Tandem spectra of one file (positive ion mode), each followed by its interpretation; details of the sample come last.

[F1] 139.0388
56.965 = 259; 57.935 = 57; 65.039 = 361 [C5H5+]
69.070 = 82; 79.054 = 62; 81.070 = 102
83.049 = 261 [C5H7O+]; 84.960 = 228; 93.033 = 473 [C6H5O+]
93.070 = 177; 95.049 = 88 [C6H7O+]; 95.085 = 90
97.064 = 64; 98.961 = 299; 111.044 = 1000 [C6H7O2+]
113.963 = 60; 116.972 = 157; 121.028 = 121 [C7H5O2+]
121.065 = 90; 121.101 = 118; 139.039 = 389 [C7H7O3+ precursor]
Assignment: [M+H]+ of C7H6O3; best candidate, uncertain: 3,4-Dihydroxybenzaldehyde, O=Cc1ccc(O)c(O)c1. Confidence 0.59. tR 6.3 min.
Chance of each structure for C7H6O3 [M+H]+: 3,4-Dihydroxybenzaldehyde, O=Cc1ccc(O)c(O)c1, p=0.59; 2,3-Dihydroxybenzaldehyde, O=Cc1cccc(O)c1O, p=0.06; 2,5-Dihydroxybenzaldehyde, O=Cc1cc(O)ccc1O, p=0.04; not listed, p=0.31

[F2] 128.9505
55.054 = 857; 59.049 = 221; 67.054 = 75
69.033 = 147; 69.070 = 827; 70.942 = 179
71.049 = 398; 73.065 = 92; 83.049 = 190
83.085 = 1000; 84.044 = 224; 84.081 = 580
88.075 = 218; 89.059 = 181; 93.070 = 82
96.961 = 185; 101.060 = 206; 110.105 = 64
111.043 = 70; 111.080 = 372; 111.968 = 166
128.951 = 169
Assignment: No confident formula. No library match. tR 6.3 min.

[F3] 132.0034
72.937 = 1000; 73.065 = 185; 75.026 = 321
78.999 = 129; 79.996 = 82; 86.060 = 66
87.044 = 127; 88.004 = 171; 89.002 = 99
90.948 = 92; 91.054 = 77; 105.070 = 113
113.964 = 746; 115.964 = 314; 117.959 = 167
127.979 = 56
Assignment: No confident formula. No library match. tR 6.3 min.

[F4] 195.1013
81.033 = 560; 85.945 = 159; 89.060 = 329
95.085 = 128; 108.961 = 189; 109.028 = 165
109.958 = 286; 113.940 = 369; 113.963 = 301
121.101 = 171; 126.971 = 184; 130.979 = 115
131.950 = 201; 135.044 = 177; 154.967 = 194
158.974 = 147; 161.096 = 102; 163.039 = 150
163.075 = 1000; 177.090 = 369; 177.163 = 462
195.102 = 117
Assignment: C11H15O3+; most likely C11H14O3 as [M+H]+. No structure assigned. tR 6.3 min.

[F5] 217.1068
55.054 = 43 [C4H7+]; 69.070 = 158 [C5H9+]; 83.049 = 211 [C5H7O+]
89.059 = 49 [C4H9O2+]; 96.961 = 46; 101.060 = 116 [C5H9O2+]
111.044 = 549 [C6H7O2+]; 111.117 = 117 [C8H15+]; 128.951 = 52
129.069 = 49; 130.979 = 68; 132.994 = 53
155.070 = 1000 [C8H11O3+]; 156.073 = 51; 158.975 = 77
173.081 = 873 [C8H13O4+]; 174.085 = 43; 176.984 = 79
181.086 = 257 [C10H13O3+]; 182.089 = 81; 199.096 = 85 [C10H15O4+]
217.106 = 615 [C10H17O5+ precursor]
Assignment: [M+H]+ of C10H16O5; best candidate, uncertain: Lactone G (AA-DEG), O=C1CCCCC(=O)OCCOCCO1. Confidence 0.60. tR 6.3 min.
Chance of each structure for C10H16O5 [M+H]+: Lactone G (AA-DEG), O=C1CCCCC(=O)OCCOCCO1, p=0.60; not listed, p=0.40

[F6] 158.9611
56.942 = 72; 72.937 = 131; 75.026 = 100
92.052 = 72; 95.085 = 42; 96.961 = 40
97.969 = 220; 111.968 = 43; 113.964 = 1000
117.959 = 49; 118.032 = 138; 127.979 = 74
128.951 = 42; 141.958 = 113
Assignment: Likely inorganic or metal-containing ion. Confidence 0.80. tR 6.4 min.

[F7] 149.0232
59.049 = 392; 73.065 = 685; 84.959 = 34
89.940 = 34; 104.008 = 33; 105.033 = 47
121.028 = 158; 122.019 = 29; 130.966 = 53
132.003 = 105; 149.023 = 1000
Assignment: Ion formula probably C8H5O3+. May be an in-source fragment. tR 6.4 min.

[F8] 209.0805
55.018 = 108 [C3H3O+]; 57.070 = 77 [C4H9+]; 59.049 = 793 [C3H7O+]
73.065 = 90 [C4H9O+]; 74.096 = 47; 84.960 = 1000
89.060 = 55 [C4H9O2+]; 93.070 = 104 [C7H9+]; 101.059 = 50 [C5H9O2+]
103.054 = 67 [C8H7+]; 113.963 = 53; 121.064 = 198 [C8H9O+]
121.101 = 56 [C9H13+]; 125.986 = 227; 131.049 = 73 [C9H7O+]
145.029 = 88 [C9H5O2+]; 149.060 = 337 [C9H9O2+]; 163.073 = 64
177.054 = 340 [C10H9O3+]; 181.086 = 95 [C10H13O3+]; 191.070 = 312 [C11H11O3+]
209.081 = 252 [C11H13O4+ precursor]
Assignment: Ion formula C11H13O4+; adduct and structure open. Confidence 1.00. tR 6.4 min.
Chance of each structure for C11H12O4 [M+H]+: Sinapaldehyde, COc1cc(C=CC=O)cc(OC)c1O, p=0.19; Methyl ferulate, COC(=O)C=Cc1ccc(O)c(OC)c1, p=0.06; not listed, p=0.75

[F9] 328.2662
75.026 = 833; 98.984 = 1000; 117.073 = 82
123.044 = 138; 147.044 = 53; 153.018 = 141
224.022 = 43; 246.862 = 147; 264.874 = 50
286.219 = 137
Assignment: Mass differences fit C3H6 to 286.219. Small ions: 123.044 C7H7O2+. No confident formula. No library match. tR 6.4 min.

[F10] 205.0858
55.935 = 86; 57.070 = 116 [C4H9+]; 73.945 = 51
87.044 = 43 [C4H7O2+]; 96.961 = 100; 105.935 = 122
113.963 = 122; 117.935 = 47; 128.950 = 195
135.945 = 50; 141.958 = 95; 145.930 = 313
149.023 = 1000 [C8H5O3+]; 163.940 = 301
Assignment: [M+H-H2O]+ of C12H14O4; best candidate, uncertain: Monobutyl phthalate, CCCCOC(=O)c1ccccc1C(=O)O. Class: Benzene and substituted derivatives. Confidence 0.60. tR 6.4 min.
Chance of each structure for C12H14O4 [M+H-H2O]+: Monobutyl phthalate, CCCCOC(=O)c1ccccc1C(=O)O, p=0.60; not listed, p=0.40

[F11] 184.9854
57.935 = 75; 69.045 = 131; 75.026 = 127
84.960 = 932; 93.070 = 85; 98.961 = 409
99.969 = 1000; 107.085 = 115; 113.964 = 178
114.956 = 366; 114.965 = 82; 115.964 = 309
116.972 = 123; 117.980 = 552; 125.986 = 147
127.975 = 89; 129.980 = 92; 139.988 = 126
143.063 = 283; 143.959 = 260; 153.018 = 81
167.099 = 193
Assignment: Likely inorganic or metal-containing ion. Confidence 0.80. tR 6.5 min.

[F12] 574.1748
97.028 = 54 [C5H5O2+]; 127.039 = 75 [C6H7O3+]; 153.018 = 1000 [C7H5O4+]
171.029 = 147 [C7H7O5+]; 179.070 = 48 [C10H11O3+]; 297.058 = 110
Assignment: Ion formula probably C24H32NO15+. Confidence 0.87. tR 6.5 min.

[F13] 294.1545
115.039 = 208 [C5H7O3+]; 129.018 = 192 [C5H5O4+]; 157.049 = 1000 [C7H9O4+]
260.104 = 88
Assignment: Likely Triethyl citrate, CCOC(=O)CC(O)(CC(=O)OCC)C(=O)OCC (C12H20O7, [M+NH4]+). Class: Carboxylic acids and derivatives. Confidence 0.87. tR 6.5 min.
Chance of each structure for C12H20O7 [M+NH4]+: Triethyl citrate, CCOC(=O)CC(O)(CC(=O)OCC)C(=O)OCC, p=0.87; not listed, p=0.13

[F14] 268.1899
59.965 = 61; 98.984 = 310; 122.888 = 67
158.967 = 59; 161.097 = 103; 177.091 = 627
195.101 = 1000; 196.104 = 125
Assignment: Ion formula C15H26NO3+; adduct and structure open. Much of the strong signal is not assigned to this ion. tR 6.5 min.

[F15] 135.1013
73.065 = 1000 [C4H9O+ from *CCOCC]; 89.060 = 225 [C4H9O2+]
Assignment: Likely 2-(2-Ethoxyethoxy)ethanol, CCOCCOCCO (C6H14O3, [M+H]+). Class: Organooxygen compounds. Confidence 0.80. tR 6.6 min.
Chance of each structure for C6H14O3 [M+H]+: 2-(2-Ethoxyethoxy)ethanol, CCOCCOCCO, p=0.80; not listed, p=0.20

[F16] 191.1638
55.935 = 40; 57.070 = 175 [C4H9+]; 59.049 = 1000 [C3H7O+]
73.065 = 54 [C4H9O+]; 73.945 = 61; 96.961 = 235
101.060 = 62 [C5H9O2+]; 105.935 = 42; 105.963 = 258
113.963 = 79; 114.972 = 99; 126.972 = 67
128.951 = 259; 131.951 = 65; 149.952 = 89
154.967 = 51
Assignment: C10H23O3+; most likely C10H22O3 as [M+H]+. No structure assigned. Class: Organooxygen compounds. Confidence 0.78. tR 6.6 min.
Chance of each structure for C10H22O3 [M+H]+: 1-(1-butoxypropan-2-yloxy)propan-2-ol, CCCCOCC(C)OCC(C)O, p=0.18; 2-(2-butoxypropoxy)propan-1-ol, CCCCOC(C)COC(C)CO, p=0.05; not listed, p=0.77

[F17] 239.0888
59.049 = 311 [C3H7O+]; 103.075 = 51 [C5H11O2+]; 105.033 = 1000 [C7H5O+]
149.059 = 47 [C9H9O2+]; 163.075 = 855 [C10H11O2+]; 221.083 = 68
239.088 = 212 [C10H16NaO5+ precursor]
Assignment: [M+Na]+ of C10H16O5; best candidate, uncertain: Lactone G (AA-DEG), O=C1CCCCC(=O)OCCOCCO1. Another ion of the same compound would help confirm this. Confidence 0.58. tR 6.6 min.

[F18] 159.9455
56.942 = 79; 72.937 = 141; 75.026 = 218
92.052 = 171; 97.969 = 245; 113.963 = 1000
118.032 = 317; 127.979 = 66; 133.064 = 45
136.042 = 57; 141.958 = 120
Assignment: Likely inorganic or metal-containing ion. Confidence 0.80. tR 6.6 min.

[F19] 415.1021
123.044 = 654 [C7H7O2+]; 147.044 = 349 [C9H7O2+]; 165.054 = 246 [C9H9O3+]
263.054 = 1000 [C13H11O6+]; 264.057 = 63
Assignment: C21H19O9+; most likely C21H18O9 as [M+H]+. No structure assigned. Confidence 0.88. tR 6.6 min.
Chance of each structure for C21H18O9 [M+H]+: Prodelphinidin B6, Oc1cc(O)c(C2c3c(O)cc(O)cc3OC(c3ccc(O)c(O)c3)C2O)c(O)c1, p=0.42; Oc1cc(O)c(C2c3ccc(O)c(O)c3OC(c3ccc(O)c(O)c3)C2O)c(O)c1, p=0.08; Oc1cc(O)c2c(c1)OC(c1ccc(O)c(O)c1)C(O)C2c1cc(O)c(O)c(O)c1, p=0.07; Oc1cc(O)cc(OC2c3c(O)cc(O)cc3OC(c3ccc(O)c(O)c3)C2O)c1, p=0.04; not listed, p=0.39

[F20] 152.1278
59.049 = 48 [C3H7O+]; 73.065 = 1000 [C4H9O+]; 74.068 = 48
89.060 = 549 [C4H9O2+]; 93.070 = 67; 107.085 = 63
111.968 = 58; 117.091 = 191 [C6H13O2+]; 125.060 = 45
135.101 = 361 [C6H15O3+]
Assignment: [M+NH4]+ of C6H14O3; best candidate, uncertain: 2-(2-Ethoxyethoxy)ethanol, CCOCCOCCO. Class: Organooxygen compounds. Confidence 0.54. tR 6.7 min.
Chance of each structure for C6H14O3 [M+NH4]+: 2-(2-Ethoxyethoxy)ethanol, CCOCCOCCO, p=0.54; not listed, p=0.46

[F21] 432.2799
89.060 = 1000 [C4H9O2+ from *CCOCCO]; 98.984 = 401; 123.044 = 82 [C7H7O2+]
133.086 = 482 [C6H13O3+ from *CCOCCOCCO]; 139.039 = 65 [C7H7O3+]; 165.195 = 55
238.913 = 58
Assignment: Likely Nonaethylene glycol, OCCOCCOCCOCCOCCOCCOCCOCCOCCO (C18H38O10, [M+NH4]+). Class: Organooxygen compounds. Confidence 0.87. tR 6.7 min.
Chance of each structure for C18H38O10 [M+NH4]+: Nonaethylene glycol, OCCOCCOCCOCCOCCOCCOCCOCCOCCO, p=0.87; not listed, p=0.13

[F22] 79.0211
56.965 = 47; 61.011 = 207 [C2H5S+]; 62.018 = 46
63.998 = 657; 79.021 = 1000 [C2H7OS+ precursor]
Assignment: Dimethyl sulfoxide, C[S+](C)[O-]; C2H6OS, [M+H]+. No standard was run. Confidence 0.90. tR 6.7 min.
Chance of each structure for C2H6OS [M+H]+: Dimethyl sulfoxide, C[S+](C)[O-], p=0.90; not listed, p=0.10

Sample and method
Listed for the study as a whole: Aspergillaceae sp., Meruliaceae sp.
Acquired on: Q Exactive Plus
Study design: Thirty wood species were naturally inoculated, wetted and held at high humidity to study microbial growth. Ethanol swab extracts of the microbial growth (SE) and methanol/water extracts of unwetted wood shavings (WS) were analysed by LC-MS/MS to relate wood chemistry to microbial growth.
Material: unwetted wood shavings
Extract: 50/50 methanol/water
Study: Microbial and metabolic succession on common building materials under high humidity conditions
